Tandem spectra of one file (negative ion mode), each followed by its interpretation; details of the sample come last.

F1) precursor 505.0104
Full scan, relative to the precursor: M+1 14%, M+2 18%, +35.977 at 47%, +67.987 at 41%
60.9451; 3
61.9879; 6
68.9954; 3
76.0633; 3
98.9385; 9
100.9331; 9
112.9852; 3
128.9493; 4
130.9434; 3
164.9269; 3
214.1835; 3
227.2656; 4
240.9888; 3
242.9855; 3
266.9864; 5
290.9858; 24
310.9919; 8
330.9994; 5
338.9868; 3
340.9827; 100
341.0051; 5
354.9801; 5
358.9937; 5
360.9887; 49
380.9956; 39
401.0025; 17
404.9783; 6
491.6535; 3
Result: Reads as inorganic or metal-containing ion. (p = 0.80). Retention 9.5 min. CE 35.

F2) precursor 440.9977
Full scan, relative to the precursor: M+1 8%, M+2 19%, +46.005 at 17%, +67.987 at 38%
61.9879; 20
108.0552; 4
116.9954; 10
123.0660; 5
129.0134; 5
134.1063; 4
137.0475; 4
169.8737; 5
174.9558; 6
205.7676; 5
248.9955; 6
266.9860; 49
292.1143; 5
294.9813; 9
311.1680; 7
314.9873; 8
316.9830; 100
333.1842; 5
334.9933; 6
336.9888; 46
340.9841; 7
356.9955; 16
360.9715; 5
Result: Reads as inorganic or metal-containing ion. (p = 0.80). Retention 9.5 min. CE 35.

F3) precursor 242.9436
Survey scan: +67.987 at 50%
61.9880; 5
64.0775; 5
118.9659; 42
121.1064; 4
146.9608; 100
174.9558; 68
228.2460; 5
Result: Reads as inorganic or metal-containing ion. This scan alone may not settle the call. (p = 0.78). Retention 9.5 min. CE 35.

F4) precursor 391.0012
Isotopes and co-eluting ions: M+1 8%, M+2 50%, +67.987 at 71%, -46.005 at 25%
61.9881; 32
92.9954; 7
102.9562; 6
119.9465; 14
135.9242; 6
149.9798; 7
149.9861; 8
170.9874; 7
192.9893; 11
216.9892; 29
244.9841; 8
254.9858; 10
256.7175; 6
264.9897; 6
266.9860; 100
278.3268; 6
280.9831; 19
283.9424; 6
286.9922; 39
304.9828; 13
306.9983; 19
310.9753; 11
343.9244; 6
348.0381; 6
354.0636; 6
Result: Reads as inorganic or metal-containing ion. (p = 0.80). Retention 9.5 min. CE 35.

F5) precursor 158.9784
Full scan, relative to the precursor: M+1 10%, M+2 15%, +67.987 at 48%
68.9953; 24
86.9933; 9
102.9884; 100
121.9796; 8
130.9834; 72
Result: Reads as magnesium adduct ion (MgC3H3O6-). (p = 0.86). Retention 9.5 min. CE 35.

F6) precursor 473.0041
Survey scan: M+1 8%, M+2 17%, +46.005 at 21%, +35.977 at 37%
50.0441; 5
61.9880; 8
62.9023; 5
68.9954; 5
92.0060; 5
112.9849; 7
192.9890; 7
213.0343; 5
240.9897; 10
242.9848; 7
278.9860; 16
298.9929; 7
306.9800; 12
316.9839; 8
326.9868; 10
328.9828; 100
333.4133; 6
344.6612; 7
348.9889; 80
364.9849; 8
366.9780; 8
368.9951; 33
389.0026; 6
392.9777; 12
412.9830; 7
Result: Reads as inorganic or metal-containing ion. This scan alone may not settle the call. (p = 0.78). Retention 9.5 min. CE 35.

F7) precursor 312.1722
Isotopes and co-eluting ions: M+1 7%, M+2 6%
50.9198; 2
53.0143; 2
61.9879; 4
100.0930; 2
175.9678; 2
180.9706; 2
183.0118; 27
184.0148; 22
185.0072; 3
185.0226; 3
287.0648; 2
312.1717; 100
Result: Composition C17H27O3S-; not identified further. What was isolated is the M+1 isotope of that ion. Retention 9.5 min. CE 35.

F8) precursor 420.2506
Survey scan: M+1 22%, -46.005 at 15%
61.9878; 1
266.9857; 1
314.9872; 1
316.9827; 1
374.2445; 100 C21H32N3O3- loss of CH2O2
375.2479; 9
Result: Best ion formula, uncertain: C22H34N3O5-. (p = 0.66). Retention 9.5 min. CE 35.

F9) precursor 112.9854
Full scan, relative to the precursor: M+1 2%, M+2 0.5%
68.9955; 100 CF3- loss of CO2
84.9901; 2
112.9849; 2 precursor
Result: Likely Trifluoroacetic acid, O=C(O)C(F)(F)F (C2HF3O2, [M-H]-). Class: Carboxylic acids and derivatives. (p = 0.81). Retention 9.5 min. CE 35.
Ranked candidates for C2HF3O2 [M-H]-: Trifluoroacetic acid, O=C(O)C(F)(F)F 0.81; not listed 0.19

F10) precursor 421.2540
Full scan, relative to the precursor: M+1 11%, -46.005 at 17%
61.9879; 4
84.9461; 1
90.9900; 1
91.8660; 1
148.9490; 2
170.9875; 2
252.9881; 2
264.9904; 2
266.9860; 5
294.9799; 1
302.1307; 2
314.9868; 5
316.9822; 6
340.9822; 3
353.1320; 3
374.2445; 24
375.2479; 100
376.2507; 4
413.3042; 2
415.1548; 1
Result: Best ion formula, uncertain: C22H34N3O5-. What was isolated is the M+1 isotope of that ion. Retention 9.5 min. CE 35.

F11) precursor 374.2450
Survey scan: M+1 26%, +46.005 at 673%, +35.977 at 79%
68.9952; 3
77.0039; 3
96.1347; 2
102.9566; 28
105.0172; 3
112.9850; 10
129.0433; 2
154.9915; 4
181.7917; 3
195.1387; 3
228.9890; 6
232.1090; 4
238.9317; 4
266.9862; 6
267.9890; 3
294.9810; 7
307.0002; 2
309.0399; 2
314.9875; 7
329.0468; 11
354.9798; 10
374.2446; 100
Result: Best ion formula, uncertain: C21H32N3O3-. This ion alone may not settle the call. Retention 9.5 min. CE 35.

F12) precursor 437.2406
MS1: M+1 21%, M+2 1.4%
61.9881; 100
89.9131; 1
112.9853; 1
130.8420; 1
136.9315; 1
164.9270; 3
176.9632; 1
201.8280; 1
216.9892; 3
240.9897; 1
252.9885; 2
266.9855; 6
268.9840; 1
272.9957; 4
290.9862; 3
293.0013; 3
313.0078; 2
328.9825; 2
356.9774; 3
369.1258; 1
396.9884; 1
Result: Tentative formulas, best first: C21H33N4O6- (score 0.14, explains 27%). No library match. Retention 9.5 min. CE 35.

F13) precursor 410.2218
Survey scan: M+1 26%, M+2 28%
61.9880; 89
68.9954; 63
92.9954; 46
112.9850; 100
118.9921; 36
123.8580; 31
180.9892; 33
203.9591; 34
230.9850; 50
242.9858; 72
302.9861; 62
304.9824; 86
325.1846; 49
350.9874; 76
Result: Best ion formula, uncertain: C21H33ClN3O3-. This ion alone may not settle the call. Much of the strong signal is not assigned to this ion. Retention 9.5 min. CE 35.

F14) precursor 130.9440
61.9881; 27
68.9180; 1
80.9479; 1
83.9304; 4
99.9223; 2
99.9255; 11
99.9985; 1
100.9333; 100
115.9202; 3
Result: Reads as inorganic or metal-containing ion. (p = 0.80). Retention 9.6 min. CE 35.

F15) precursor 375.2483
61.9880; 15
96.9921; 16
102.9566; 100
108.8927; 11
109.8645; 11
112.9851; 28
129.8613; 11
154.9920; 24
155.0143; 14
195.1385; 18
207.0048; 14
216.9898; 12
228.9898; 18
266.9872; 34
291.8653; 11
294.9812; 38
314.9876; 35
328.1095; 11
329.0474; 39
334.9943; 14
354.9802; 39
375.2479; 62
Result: Best ion formula, uncertain: C21H32N3O3-. What was isolated is the M+1 isotope of that ion. The spectrum may be mixed. Retention 9.6 min. CE 35.

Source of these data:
Sample origin: Vibrio cholerae
Instrument: Thermo Fusion Orbitrap
Sample: strain: N16961 background; method: rp neg; material: bacterial cells; sample source: Bacterial origin; factor: mutanat
Data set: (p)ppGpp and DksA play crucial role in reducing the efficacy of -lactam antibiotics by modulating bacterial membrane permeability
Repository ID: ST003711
